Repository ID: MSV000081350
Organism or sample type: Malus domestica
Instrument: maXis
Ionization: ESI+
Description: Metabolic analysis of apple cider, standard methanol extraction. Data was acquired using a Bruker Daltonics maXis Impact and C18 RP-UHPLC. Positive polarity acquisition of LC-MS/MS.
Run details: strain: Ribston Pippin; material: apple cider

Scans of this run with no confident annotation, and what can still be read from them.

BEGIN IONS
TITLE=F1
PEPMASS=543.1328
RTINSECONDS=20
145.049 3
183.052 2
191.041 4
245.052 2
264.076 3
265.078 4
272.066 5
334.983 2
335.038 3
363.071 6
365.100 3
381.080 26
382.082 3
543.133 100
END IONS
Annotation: Mass differences fit C6H10O5 to 381.080. Formula: undetermined. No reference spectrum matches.

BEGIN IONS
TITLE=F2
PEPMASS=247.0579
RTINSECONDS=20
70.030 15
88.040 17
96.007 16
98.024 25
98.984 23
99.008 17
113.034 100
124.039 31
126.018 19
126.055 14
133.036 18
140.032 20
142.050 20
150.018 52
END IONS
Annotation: Low-mass fragments fit 142.050 C6H8NO3+, 126.018 C5H4NO3+, 124.039 C6H6NO2+, 113.034 C4H5N2O2+, 99.008 C4H3O3+, 98.024 C4H4NO2+, 96.007 C4H2NO2+. Formula candidates: C9H7N6O3+ (score 0.22, explains 69%). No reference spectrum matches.

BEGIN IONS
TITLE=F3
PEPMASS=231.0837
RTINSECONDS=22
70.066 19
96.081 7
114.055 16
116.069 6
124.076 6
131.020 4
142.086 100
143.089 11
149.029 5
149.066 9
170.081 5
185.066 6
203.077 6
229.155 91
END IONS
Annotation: Low-mass fragments fit 124.076 C7H10NO+, 114.055 C5H8NO2+, 96.081 C6H10N+. Formula: undetermined. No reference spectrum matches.

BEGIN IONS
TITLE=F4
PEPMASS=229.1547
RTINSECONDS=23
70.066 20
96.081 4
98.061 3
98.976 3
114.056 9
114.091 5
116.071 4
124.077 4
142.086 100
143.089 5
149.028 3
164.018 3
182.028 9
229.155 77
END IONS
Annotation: Tentatively Tmap, CC(C(=O)N1CCCC1C(=O)[O-])[N+](C)(C)C (C11H21N2O3, [M]+).
Ranked candidates for C11H20N2O3 [M]+: 0.64 Tmap, CC(C(=O)N1CCCC1C(=O)[O-])[N+](C)(C)C; 0.36 not listed
Peak formulas, by exact mass: 114.056 C5H8NO2+; 114.091 C6H12NO+; 124.077 C7H10NO+; 142.086 C7H12NO2+; 229.155 C11H21N2O3+ (precursor)

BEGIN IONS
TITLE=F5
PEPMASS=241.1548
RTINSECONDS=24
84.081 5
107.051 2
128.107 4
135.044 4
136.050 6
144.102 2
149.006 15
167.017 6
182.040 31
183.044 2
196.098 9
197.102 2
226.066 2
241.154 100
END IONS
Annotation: Ion formula C12H21N2O3+; adduct and structure open. A better scan would help confirm this.

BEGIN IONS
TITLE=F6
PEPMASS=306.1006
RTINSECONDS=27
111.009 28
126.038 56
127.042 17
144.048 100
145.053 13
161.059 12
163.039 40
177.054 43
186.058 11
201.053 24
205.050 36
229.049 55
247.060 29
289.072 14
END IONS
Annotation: Ion C12H20NO6S+, likely [M+H]+ of C12H19NO6S; structure open. A better scan would help confirm this.
Ranked candidates for C12H19NO6S [M+H]+: 0.16 Cc1ncsc1CCOC1OC(CO)C(O)C(O)C1O (in silico); 0.84 not listed
Peak formulas, by exact mass: 111.009 C5H3O3+; 126.038 C6H8NS+; 144.048 C6H10NOS+; 161.059 C10H9O2+; 163.039 C9H7O3+; 177.054 C10H9O3+; 186.058 C8H12NO2S+; 205.050 C11H9O4+

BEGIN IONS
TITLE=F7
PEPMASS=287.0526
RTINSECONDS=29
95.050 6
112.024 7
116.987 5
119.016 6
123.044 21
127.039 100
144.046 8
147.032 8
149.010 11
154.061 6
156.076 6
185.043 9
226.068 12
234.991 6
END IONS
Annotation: Low-mass fragments fit 154.061 C6H8N3O2+, 127.039 C6H7O3+. Formula: undetermined. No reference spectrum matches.

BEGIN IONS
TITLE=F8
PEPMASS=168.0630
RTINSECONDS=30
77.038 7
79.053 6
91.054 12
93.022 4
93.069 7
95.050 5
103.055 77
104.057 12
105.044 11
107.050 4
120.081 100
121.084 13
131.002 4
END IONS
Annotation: Ion formula C6H11NNaO3+; adduct and structure open. This ion alone may not settle the call. Some main peaks are unassigned, so the spectrum may be mixed.
